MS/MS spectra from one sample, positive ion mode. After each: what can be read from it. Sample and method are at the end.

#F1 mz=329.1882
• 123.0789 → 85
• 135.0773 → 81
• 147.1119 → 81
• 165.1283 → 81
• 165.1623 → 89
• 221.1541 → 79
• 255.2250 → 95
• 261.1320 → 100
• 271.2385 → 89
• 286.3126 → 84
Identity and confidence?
Best ion formula, uncertain: C19H30NaOS+. Another ion of the same compound would help confirm this. RT 9.6 min.

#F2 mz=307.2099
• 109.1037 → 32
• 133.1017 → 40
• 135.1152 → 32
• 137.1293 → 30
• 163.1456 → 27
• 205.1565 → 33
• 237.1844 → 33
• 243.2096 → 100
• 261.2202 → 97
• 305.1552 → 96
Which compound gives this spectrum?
Ion C19H31OS+, likely [M+H]+ of C19H30OS; structure open. RT 9.6 min.

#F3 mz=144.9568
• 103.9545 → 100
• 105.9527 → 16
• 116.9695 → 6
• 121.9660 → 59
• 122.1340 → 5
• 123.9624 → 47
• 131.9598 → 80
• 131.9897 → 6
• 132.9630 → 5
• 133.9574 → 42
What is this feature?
Likely inorganic or metal-containing ion. RT 11.0 min.

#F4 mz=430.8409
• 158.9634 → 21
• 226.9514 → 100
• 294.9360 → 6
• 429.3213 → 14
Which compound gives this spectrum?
Likely inorganic or metal-containing ion. RT 11.9 min.

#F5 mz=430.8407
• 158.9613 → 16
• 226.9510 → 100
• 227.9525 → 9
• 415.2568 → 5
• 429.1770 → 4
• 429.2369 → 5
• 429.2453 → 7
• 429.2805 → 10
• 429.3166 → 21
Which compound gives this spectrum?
Likely inorganic or metal-containing ion. This scan alone may not settle the call. RT 11.9 min.

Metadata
Source: Cyanobacteria
Instrument: maXis
Study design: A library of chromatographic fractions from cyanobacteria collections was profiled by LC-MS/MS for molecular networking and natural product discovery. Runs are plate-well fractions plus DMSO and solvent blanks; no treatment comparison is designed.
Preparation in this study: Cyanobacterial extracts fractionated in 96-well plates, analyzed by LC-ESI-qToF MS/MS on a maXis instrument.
Run details: method: LC-ESI-qToF MS/MS, maXis
Dataset: Cyanobacteria
MassIVE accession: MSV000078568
